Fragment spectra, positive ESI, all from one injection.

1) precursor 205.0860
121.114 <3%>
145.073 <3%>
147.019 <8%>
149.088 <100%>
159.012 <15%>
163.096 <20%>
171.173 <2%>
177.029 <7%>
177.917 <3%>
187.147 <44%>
Ion formula probably C12H13O3+. A better scan would help confirm this. Some main peaks are unassigned, so the spectrum may be mixed. RT 3.7 min.

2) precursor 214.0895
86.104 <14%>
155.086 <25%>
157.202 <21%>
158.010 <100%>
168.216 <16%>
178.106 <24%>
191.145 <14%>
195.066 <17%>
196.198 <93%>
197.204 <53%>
No confident formula. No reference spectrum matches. RT 3.9 min.

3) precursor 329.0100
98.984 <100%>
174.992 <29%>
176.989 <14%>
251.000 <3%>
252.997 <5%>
Tentative formulas, best first: C16H7ClFN2O3+, score 0.59. If right, neutral C16H6ClFN2O3, [M+H]+. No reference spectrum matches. RT 3.9 min.

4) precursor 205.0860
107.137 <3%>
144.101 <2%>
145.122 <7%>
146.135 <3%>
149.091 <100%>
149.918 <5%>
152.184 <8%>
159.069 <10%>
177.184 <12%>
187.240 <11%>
Ion formula probably C12H13O3+. A better scan would help confirm this. Some main peaks are unassigned, so the spectrum may be mixed. RT 3.9 min.

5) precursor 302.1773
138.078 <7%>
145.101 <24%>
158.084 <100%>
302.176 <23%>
C16H21FN5+; most likely C16H20FN5 as [M+H]+. No structure assigned. (p = 0.71). RT 4.1 min.
Possible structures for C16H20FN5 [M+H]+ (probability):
Indaziflam, Cc1ccc2c(c1)C(Nc1nc(N)nc(C(C)F)n1)C(C)C2, p=0.31
not listed, p=0.69
Assigned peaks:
138.078 C5H8N5+
145.101 C11H13+
158.084 C5H9FN5+
302.176 C16H21FN5+ (precursor)

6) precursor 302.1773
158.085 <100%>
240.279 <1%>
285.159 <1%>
Tentatively Indaziflam, Cc1ccc2c(c1)C(Nc1nc(N)nc(C(C)F)n1)C(C)C2 (C16H20FN5, [M+H]+). (p = 0.52). RT 4.1 min.
Possible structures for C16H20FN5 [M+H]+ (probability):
Indaziflam, Cc1ccc2c(c1)C(Nc1nc(N)nc(C(C)F)n1)C(C)C2, p=0.52
not listed, p=0.48
Assigned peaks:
158.085 C5H9FN5+

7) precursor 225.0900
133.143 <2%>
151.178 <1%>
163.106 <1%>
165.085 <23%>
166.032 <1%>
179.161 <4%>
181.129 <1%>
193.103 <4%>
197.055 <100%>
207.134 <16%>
Composition C15H13O2+; not identified further. A better scan would help confirm this. Some main peaks are unassigned, so the spectrum may be mixed. RT 4.4 min.

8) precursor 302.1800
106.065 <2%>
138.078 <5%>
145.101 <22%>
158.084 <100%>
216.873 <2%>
C16H21FN5+; most likely C16H20FN5 as [M+H]+. No structure assigned. (p = 0.71). RT 4.5 min.
Possible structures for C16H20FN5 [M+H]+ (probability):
Indaziflam, Cc1ccc2c(c1)C(Nc1nc(N)nc(C(C)F)n1)C(C)C2, p=0.31
not listed, p=0.69
Assigned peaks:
138.078 C5H8N5+
145.101 C11H13+
158.084 C5H9FN5+

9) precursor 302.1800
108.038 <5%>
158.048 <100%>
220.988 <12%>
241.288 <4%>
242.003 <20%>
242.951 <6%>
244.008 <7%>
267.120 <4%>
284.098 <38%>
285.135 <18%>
Ion formula probably C16H21FN5+. A better scan would help confirm this. (p = 0.70). RT 4.5 min.
Possible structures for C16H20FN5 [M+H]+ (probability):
Indaziflam, Cc1ccc2c(c1)C(Nc1nc(N)nc(C(C)F)n1)C(C)C2, p=0.20
not listed, p=0.80
Assigned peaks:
158.048 C7H4N5+

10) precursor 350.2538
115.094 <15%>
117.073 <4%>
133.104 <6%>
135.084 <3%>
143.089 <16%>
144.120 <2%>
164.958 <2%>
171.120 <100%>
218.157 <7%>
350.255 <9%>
Tentative formulas, best first: C21H36NOS+, score 0.26. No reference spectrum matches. RT 4.9 min.

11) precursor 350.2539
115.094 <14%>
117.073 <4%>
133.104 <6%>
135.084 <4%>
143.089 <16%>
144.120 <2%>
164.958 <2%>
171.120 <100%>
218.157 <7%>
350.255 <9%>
Tentative formulas, best first: C21H36NOS+, score 0.31. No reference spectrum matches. RT 5.1 min.

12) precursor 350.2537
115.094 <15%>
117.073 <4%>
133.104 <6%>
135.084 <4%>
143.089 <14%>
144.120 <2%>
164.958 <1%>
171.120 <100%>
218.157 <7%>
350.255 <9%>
Tentative formulas, best first: C21H36NOS+, score 0.37. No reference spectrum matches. RT 5.3 min.

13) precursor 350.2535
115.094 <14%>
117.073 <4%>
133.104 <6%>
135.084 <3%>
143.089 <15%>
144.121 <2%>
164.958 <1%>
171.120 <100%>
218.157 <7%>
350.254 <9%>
Tentative formulas, best first: C21H36NOS+, score 0.33. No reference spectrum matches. RT 5.5 min.

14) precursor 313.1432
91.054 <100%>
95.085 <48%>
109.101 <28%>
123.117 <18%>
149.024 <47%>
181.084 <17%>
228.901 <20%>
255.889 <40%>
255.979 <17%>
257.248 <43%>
[M+H]+ of C19H20O4; probably Benzyl butyl phthalate, CCCCOC(=O)c1ccccc1C(=O)OCc1ccccc1 or a near isomer. Likely class: Benzene and substituted derivatives. (p = 0.72). RT 5.7 min.
Possible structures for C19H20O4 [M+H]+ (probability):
Benzyl butyl phthalate, CCCCOC(=O)c1ccccc1C(=O)OCc1ccccc1, p=0.49
not listed, p=0.51
Assigned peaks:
91.054 C7H7+
95.085 C7H11+
109.101 C8H13+
123.117 C9H15+
149.024 C8H5O3+
181.084 C10H13O3+

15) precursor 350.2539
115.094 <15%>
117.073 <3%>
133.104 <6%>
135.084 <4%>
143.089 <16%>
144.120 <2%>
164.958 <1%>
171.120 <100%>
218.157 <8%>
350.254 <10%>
Tentative formulas, best first: C21H36NOS+, score 0.31. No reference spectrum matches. RT 5.8 min.

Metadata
Mass spectrometer: LTQ Velos ETD
Run details: method: lipidomics LC-MS/MS positive mode; run type: blank
Study: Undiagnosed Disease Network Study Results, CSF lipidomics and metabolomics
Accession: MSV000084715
